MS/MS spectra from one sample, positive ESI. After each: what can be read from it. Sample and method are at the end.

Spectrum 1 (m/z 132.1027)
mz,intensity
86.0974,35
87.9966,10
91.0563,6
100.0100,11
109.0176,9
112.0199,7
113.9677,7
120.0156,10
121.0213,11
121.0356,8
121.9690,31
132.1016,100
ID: Tentative composition C6H14NO2+. A better scan would help confirm this. Retention 6.8 min.

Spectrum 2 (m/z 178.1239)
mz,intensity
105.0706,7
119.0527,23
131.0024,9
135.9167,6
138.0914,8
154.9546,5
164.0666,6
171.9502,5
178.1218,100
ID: Tentative composition C11H16NO+. A better scan would help confirm this. Retention 7.0 min.

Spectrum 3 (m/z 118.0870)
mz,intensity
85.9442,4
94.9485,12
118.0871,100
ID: Tentative composition C5H12NO2+. A better scan would help confirm this. Retention 6.7 min.

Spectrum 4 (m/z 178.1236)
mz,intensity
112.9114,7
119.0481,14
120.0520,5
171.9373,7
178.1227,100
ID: Tentative composition C11H16NO+. A better scan would help confirm this. Retention 8.2 min.

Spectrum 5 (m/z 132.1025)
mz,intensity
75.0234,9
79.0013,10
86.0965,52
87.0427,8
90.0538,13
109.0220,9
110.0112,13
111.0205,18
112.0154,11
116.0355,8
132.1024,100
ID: Ion C6H14NO2+, likely [M+H]+ of C6H13NO2; structure open. Retention 8.4 min.

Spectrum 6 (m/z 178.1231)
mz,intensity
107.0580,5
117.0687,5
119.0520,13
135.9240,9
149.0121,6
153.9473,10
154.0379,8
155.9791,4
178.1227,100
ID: Ion formula C11H16NO+; adduct and structure open. A better scan would help confirm this. Retention 7.6 min.

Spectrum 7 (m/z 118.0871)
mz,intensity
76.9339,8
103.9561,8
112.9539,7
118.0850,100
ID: Tentative composition C5H12NO2+. A better scan would help confirm this. Retention 8.3 min.

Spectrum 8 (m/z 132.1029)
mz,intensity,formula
86.0968,100,C5H12N+ (loss of CH2O2)
89.0017,7,
90.0577,7,
111.0242,21,
120.0260,9,
121.0271,9,
121.9684,7,
132.1016,47,C6H14NO2+ precursor
ID: Ion C6H14NO2+, likely [M+H]+ of C6H13NO2; structure open. Class: Carboxylic acids and derivatives. A better scan would help confirm this. (p = 0.87). Retention 7.3 min.
Structure candidates for C6H13NO2 [M+H]+, most likely first: Leucine, CC(C)CC(N)C(=O)O: 0.24; Isoleucine, CCC(C)C(N)C(=O)O: 0.03; other: 0.73

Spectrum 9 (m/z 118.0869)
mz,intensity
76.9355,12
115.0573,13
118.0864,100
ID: Tentative composition C5H12NO2+. A better scan would help confirm this. Retention 8.8 min.

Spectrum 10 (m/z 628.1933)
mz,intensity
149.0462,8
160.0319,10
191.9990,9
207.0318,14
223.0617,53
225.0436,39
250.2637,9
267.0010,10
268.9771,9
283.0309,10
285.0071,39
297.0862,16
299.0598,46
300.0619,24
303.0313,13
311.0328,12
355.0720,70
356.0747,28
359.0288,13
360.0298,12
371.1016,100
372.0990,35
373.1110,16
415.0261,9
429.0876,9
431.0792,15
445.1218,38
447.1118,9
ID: Reads as siloxane background ion. (p = 0.95). Retention 9.3 min.

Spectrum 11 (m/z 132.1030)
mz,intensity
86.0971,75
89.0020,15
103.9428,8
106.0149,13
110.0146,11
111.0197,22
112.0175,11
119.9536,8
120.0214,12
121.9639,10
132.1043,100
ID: Losses from the precursor: CH2O2 to 86.0971. Retention 7.9 min.

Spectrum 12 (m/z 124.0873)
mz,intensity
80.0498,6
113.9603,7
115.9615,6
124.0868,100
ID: Tentative composition C6H10N3+. Retention 6.6 min.

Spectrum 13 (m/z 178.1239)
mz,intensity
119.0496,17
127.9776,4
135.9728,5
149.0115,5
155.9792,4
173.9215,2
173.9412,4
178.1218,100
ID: Tentative composition C11H16NO+. A better scan would help confirm this. Retention 6.5 min.

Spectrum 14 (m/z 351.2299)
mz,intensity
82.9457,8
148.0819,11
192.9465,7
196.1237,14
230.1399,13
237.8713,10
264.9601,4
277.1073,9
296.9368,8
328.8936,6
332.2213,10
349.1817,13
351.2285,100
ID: Tentative composition C22H32NaO2+. This ion alone may not settle the call. Retention 6.9 min.

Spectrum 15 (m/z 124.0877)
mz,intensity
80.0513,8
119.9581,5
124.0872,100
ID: Tentative composition C6H10N3+. A better scan would help confirm this. Retention 8.8 min.

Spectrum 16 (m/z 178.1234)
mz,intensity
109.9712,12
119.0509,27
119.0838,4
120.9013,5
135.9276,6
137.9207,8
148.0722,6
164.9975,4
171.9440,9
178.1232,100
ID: Tentative composition C11H16NO+. A better scan would help confirm this. Retention 8.7 min.

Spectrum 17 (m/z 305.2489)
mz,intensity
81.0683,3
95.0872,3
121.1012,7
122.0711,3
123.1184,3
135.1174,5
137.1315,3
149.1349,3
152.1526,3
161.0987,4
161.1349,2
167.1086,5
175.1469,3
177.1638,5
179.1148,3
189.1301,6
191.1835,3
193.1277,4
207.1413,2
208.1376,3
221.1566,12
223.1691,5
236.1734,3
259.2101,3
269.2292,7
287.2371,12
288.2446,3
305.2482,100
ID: Ion formula C20H33O2+; adduct and structure open. Retention 7.0 min.

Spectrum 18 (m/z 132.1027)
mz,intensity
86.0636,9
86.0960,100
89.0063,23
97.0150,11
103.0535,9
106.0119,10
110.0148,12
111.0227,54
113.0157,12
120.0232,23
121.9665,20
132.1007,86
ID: Ion C6H14NO2+, likely [M+H]+ of C6H13NO2; structure open. Retention 8.9 min.

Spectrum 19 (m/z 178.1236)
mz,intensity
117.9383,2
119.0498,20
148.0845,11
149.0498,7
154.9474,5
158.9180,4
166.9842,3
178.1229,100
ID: Tentative composition C11H16NO+. A better scan would help confirm this. Retention 5.9 min.

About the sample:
Organism: Mus musculus
Mass spectrometer: Bruker impact HD (Q-TOF)
Study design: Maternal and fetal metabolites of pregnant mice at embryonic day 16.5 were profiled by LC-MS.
Time: embryonic day 16.5
Dataset: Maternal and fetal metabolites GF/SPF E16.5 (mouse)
